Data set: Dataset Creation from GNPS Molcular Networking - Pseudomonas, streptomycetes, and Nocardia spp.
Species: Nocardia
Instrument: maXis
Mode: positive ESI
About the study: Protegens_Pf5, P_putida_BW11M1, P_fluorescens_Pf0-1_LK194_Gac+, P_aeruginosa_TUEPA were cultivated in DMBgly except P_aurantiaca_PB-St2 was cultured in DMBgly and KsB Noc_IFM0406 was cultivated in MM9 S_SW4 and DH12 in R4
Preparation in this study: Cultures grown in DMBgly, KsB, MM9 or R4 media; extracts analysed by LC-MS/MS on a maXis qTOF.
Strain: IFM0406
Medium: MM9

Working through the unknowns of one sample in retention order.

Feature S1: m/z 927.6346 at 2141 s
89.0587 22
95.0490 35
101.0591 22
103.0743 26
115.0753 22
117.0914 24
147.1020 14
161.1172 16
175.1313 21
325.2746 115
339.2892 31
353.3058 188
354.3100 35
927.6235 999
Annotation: By mass alone: 89.0587 C4H9O2+. Formula: undetermined. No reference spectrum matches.

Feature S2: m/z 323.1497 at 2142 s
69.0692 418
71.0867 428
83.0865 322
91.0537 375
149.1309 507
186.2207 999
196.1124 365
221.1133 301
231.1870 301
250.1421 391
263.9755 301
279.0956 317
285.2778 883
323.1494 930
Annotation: By mass alone: 91.0537 C7H7+, 83.0865 C6H11+, 71.0867 C5H11+, 69.0692 C5H9+. Possible markers: 91.0537 (benzyl or tropylium). Formula: undetermined. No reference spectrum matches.

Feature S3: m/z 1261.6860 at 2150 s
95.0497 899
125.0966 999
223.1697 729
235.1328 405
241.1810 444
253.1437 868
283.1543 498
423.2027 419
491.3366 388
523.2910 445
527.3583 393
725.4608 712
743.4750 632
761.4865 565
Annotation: By mass alone: 125.0966 C8H13O+, 95.0497 C6H7O+. Formula: undetermined. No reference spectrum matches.

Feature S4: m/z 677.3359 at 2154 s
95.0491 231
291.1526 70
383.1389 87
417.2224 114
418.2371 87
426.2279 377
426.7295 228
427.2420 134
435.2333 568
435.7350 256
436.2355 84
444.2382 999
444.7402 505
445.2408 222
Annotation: Formula: undetermined. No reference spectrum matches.

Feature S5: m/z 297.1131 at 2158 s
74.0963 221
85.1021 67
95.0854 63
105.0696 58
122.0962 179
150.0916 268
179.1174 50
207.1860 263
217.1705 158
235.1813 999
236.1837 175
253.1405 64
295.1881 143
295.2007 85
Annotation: By mass alone: 122.0962 C8H12N+, 105.0696 C8H9+, 95.0854 C7H11+, 85.1021 C6H13+, 74.0963 C4H12N+. Formula: undetermined. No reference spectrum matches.

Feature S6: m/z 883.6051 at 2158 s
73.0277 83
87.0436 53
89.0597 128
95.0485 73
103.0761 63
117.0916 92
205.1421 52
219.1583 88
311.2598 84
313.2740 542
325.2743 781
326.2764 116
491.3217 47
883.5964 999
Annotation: By mass alone: 117.0916 C6H13O2+, 103.0761 C5H11O2+, 89.0597 C4H9O2+, 87.0436 C4H7O2+, 73.0277 C3H5O2+. Possible markers: 89.0597 (polyethylene glycol unit). Formula: undetermined. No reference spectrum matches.

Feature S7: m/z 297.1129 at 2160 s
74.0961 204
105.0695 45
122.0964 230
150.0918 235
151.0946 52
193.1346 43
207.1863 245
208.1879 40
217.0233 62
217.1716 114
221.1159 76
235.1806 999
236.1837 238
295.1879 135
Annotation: By mass alone: 122.0964 C8H12N+, 74.0961 C4H12N+. Formula: undetermined. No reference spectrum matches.

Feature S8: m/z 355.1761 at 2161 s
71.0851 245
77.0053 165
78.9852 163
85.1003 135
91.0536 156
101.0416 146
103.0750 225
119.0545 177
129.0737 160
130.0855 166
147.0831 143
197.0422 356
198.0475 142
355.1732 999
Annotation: By mass alone: 85.1003 C6H13+, 71.0851 C5H11+. Formula: undetermined. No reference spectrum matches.
